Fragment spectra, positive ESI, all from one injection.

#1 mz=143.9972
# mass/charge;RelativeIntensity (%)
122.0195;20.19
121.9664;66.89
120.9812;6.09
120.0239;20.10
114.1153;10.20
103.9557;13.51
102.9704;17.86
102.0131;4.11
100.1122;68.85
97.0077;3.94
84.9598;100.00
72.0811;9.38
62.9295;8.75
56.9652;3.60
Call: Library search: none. No confident formula. Observed at 3.5 min.

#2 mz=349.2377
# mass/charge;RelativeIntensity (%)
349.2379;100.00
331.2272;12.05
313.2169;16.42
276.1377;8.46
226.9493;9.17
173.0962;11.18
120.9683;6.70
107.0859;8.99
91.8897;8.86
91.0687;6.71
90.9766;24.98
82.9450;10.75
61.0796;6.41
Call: The ion is C21H33O4+. Observed at 3.3 min.

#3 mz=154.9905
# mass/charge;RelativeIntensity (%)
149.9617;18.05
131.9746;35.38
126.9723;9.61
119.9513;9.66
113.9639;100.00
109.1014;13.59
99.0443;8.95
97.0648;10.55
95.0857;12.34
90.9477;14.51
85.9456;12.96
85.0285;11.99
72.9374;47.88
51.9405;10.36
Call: Reads as inorganic or metal-containing ion. Confidence 0.80. Observed at 3.4 min.

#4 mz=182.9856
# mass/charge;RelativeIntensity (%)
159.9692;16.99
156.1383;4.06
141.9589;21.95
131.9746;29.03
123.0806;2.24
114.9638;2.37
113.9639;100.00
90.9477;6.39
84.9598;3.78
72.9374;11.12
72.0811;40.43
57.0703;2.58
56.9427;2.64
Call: Probably not a sample metabolite as such: iron adduct ion, FeC5H7N2O2+. Confidence 0.82. Observed at 3.2 min.

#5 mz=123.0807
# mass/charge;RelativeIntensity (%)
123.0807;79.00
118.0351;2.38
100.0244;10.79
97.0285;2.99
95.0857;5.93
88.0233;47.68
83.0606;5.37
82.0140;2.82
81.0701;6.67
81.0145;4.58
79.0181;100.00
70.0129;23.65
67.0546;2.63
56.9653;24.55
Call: Likely formula C8H10O ([M+H]+, ion C8H11O+). Observed at 3.4 min.

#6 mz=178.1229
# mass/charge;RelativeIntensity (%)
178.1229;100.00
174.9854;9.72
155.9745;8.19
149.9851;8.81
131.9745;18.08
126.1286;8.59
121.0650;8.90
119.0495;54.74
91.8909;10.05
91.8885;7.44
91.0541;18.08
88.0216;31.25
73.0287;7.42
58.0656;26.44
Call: The ion is C11H16NO+. A better scan would help confirm this. Observed at 3.5 min.

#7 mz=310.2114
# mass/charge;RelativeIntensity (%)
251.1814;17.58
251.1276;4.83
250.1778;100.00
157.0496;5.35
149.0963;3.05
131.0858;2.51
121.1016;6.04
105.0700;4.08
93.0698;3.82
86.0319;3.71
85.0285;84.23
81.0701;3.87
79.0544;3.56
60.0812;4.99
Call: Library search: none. No confident formula. Fragments with one fitting formula: 121.1016 C9H13+, 85.0285 C4H5O2+. Commonly read as 85.0285 (the acylcarnitine marker), though other structures fit. Observed at 3.3 min.

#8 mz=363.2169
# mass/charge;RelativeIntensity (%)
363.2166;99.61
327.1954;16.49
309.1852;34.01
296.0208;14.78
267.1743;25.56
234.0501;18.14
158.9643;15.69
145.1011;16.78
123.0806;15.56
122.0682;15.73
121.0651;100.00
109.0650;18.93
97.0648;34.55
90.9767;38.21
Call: Tentatively Hydrocortisone, CC12CCC(=O)C=C1CCC1C2C(O)CC2(C)C1CCC2(O)C(=O)CO (C21H30O5, [M+H]+). Class: Steroids and steroid derivatives. Confidence 0.59. Observed at 3.5 min.
Candidates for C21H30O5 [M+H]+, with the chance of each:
  Hydrocortisone, CC12CCC(=O)C=C1CCC1C2C(O)CC2(C)C1CCC2(O)C(=O)CO: 59%
  CC12CCC(=O)C=C1CCC1(O)C2CCC2(C)C1CCC2(O)C(=O)CO: 5%
  18-hydroxycorticosterone, CC12CCC(=O)C=C1CCC1C2C(O)CC2(CO)C(C(=O)CO)CCC12: 5%
  CC12CCC(=O)C=C1CCC1C2C(O)CC2(C)C1CCC21OC1(O)CO: 3%
  CC12CCC(=O)C=C1CCC1C3CCC(O)(C(=O)CO)C3(C)CCC12O: 3%
  not listed: 25%
Assigned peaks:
  363.2166: C21H31O5+ (precursor)
  327.1954: C21H27O3+
  309.1852: C21H25O2+
  267.1743: C19H23O+
  145.1011: C11H13+
  123.0806: C8H11O+
  121.0651: C8H9O+
  109.0650: C7H9O+
  97.0648: C6H9O+

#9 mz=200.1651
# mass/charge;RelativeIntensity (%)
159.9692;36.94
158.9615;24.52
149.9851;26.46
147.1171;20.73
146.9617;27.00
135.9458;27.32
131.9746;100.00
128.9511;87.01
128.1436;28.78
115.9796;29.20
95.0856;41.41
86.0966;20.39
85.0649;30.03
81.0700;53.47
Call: The ion is C11H22NO2+. A better scan would help confirm this. Much of the strong signal is not assigned to this ion. Observed at 3.4 min.

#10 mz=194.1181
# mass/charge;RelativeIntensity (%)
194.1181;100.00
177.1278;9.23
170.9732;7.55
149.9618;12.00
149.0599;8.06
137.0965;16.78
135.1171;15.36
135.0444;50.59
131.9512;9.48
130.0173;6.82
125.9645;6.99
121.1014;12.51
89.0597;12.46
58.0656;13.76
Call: Likely formula C11H15NO2 ([M+H]+, ion C11H16NO2+). Confidence 0.82. Observed at 3.6 min.
Assigned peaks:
  194.1181: C11H16NO2+ (precursor)
  149.0599: C9H9O2+
  137.0965: C9H13O+
  135.1171: C10H15+
  135.0444: C8H7O2+
  121.1014: C9H13+
  58.0656: C3H8N+

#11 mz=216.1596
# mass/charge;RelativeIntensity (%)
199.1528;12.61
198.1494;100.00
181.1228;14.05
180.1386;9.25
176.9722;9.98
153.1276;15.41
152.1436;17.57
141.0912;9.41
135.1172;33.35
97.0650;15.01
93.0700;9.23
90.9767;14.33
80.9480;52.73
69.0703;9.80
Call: Likely formula C11H21NO3 ([M+H]+, ion C11H22NO3+). Confidence 0.85. Observed at 3.2 min.
Candidates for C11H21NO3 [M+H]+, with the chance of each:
  11-amino-11-oxoundecanoic acid, NC(=O)CCCCCCCCCC(=O)O (in silico): 17%
  not listed: 83%
Assigned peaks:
  198.1494: C11H20NO2+
  181.1228: C11H17O2+
  180.1386: C11H18NO+
  153.1276: C10H17O+
  152.1436: C10H18N+
  141.0912: C8H13O2+
  135.1172: C10H15+
  97.0650: C6H9O+
  93.0700: C7H9+
  69.0703: C5H9+

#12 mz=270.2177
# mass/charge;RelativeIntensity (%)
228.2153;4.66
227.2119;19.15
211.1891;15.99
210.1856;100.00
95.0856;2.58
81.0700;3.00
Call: Likely formula C14H27N3O2 ([M+H]+, ion C14H28N3O2+). Confidence 0.90. Observed at 3.3 min.
Assigned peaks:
  227.2119: C13H27N2O+
  210.1856: C13H24NO+

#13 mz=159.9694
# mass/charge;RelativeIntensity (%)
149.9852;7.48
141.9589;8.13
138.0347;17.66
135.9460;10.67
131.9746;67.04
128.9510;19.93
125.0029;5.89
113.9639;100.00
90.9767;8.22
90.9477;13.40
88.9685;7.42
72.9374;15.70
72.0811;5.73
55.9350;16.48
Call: Reads as inorganic or metal-containing ion. Confidence 0.80. Observed at 3.3 min.

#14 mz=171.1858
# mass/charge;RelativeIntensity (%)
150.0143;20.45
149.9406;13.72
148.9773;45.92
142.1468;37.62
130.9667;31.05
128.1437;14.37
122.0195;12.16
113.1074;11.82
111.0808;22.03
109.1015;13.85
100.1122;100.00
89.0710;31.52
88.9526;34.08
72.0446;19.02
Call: Likely formula C10H22N2 ([M+H]+, ion C10H23N2+). Much of the strong signal is not assigned to this ion. Observed at 3.3 min.

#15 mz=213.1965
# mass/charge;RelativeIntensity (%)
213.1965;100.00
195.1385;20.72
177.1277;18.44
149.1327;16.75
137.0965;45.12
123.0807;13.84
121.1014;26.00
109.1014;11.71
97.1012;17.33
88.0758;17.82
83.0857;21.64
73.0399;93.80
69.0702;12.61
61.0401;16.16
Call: Likely formula C12H24N2O ([M+H]+, ion C12H25N2O+). Confidence 0.84. Observed at 3.6 min.
Assigned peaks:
  213.1965: C12H25N2O+ (precursor)
  149.1327: C11H17+
  121.1014: C9H13+
  109.1014: C8H13+
  97.1012: C7H13+
  88.0758: C4H10NO+
  83.0857: C6H11+
  73.0399: C2H5N2O+
  69.0702: C5H9+

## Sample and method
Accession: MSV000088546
